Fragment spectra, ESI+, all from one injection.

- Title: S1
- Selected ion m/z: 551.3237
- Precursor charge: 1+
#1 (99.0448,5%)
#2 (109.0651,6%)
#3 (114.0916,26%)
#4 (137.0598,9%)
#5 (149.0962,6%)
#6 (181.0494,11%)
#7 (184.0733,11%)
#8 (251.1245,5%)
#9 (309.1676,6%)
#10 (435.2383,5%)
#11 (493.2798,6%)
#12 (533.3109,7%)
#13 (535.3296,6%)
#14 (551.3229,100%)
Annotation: By mass alone: 114.0916 C6H12NO+, 109.0651 C7H9O+, 99.0448 C5H7O2+. Eluted at 3.4 min.

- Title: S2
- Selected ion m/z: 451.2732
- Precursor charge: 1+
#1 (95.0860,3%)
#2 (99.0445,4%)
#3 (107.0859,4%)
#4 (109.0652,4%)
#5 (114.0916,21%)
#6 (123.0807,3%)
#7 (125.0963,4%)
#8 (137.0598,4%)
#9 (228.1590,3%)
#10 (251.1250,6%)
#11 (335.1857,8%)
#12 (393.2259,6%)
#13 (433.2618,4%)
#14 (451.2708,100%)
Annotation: By mass alone: 114.0916 C6H12NO+, 109.0652 C7H9O+, 107.0859 C8H11+, 99.0445 C5H7O2+, 95.0860 C7H11+. Eluted at 3.4 min.

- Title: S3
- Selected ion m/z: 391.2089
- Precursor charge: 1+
#1 (95.0861,6%) <C7H11+>
#2 (99.0445,8%) <C5H7O2+>
#3 (107.0858,7%) <C8H11+>
#4 (109.0651,7%) <C7H9O+>
#5 (123.0806,6%)
#6 (125.0962,13%)
#7 (149.0234,100%) <C8H5O3+>
#8 (150.0268,10%)
#9 (167.0338,10%) <C8H7O4+>
#10 (189.1121,5%) <C9H17O4+>
#11 (227.1274,11%) <C12H19O4+>
#12 (251.1250,10%) <C12H20NaO4+>
#13 (373.1901,8%)
#14 (391.2095,61%) <precursor>
Annotation: Tentative composition C20H32NaO6+. This scan alone may not settle the call. Estimated probability 0.69. Eluted at 3.4 min.

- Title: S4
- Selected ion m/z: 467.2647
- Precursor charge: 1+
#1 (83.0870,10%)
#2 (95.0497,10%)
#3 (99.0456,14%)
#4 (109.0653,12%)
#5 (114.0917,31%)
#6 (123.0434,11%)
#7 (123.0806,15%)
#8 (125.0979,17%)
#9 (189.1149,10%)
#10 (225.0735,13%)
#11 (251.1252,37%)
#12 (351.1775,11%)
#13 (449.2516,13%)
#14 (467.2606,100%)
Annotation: By mass alone: 114.0917 C6H12NO+, 109.0653 C7H9O+, 95.0497 C6H7O+. Eluted at 3.5 min.

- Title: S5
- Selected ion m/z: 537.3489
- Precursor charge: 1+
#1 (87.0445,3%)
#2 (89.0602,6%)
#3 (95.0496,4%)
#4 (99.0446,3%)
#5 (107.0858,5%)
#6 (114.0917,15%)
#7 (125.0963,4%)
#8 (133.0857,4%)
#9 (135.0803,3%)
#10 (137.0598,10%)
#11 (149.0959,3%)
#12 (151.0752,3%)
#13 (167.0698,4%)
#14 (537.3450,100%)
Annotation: By mass alone: 114.0917 C6H12NO+, 107.0858 C8H11+, 99.0446 C5H7O2+, 95.0496 C6H7O+, 89.0602 C4H9O2+, 87.0445 C4H7O2+. Eluted at 3.5 min.

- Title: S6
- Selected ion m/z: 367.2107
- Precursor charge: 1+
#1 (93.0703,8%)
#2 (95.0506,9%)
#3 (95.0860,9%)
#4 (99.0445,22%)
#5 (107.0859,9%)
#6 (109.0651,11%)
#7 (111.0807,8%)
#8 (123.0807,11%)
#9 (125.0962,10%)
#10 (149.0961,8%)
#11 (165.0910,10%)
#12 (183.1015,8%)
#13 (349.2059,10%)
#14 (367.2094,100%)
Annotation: Formula candidates: C20H31O6+, score 0.63. Assuming C20H31O6+: fragments: 183.1015 C10H15O3+, 165.0910 C10H13O2+, 111.0807 C7H11O+, 109.0651 C7H9O+, 107.0859 C8H11+, 99.0445 C5H7O2+, 95.0860 C7H11+, 93.0703 C7H9+. Eluted at 3.5 min.

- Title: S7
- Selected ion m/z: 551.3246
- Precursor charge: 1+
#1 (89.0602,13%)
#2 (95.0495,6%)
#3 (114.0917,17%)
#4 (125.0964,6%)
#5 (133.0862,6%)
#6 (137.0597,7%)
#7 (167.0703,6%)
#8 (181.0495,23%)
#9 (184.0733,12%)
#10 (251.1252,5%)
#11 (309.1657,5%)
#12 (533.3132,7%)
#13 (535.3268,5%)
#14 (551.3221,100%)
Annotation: By mass alone: 133.0862 C6H13O3+, 114.0917 C6H12NO+, 95.0495 C6H7O+, 89.0602 C4H9O2+. Eluted at 3.5 min.

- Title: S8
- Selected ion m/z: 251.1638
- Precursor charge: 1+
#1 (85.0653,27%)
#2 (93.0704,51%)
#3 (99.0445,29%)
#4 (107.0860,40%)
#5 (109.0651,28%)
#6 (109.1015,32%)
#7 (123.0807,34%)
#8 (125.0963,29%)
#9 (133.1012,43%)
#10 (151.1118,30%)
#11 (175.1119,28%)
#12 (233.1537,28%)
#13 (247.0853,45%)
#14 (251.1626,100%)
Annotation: Losses from the precursor: H2O to 233.1537. By mass alone: 151.1118 C10H15O+, 133.1012 C10H13+, 109.1015 C8H13+, 109.0651 C7H9O+, 107.0860 C8H11+, 99.0445 C5H7O2+, 93.0704 C7H9+, 85.0653 C5H9O+. Eluted at 3.5 min.

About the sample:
Source given for the study: environmental samples
Mass spectrometer: Q Exactive
Preparation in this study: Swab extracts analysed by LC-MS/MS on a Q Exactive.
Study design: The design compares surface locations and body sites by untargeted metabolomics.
Material: car surface swab
Study: MS Human habitat Group 3
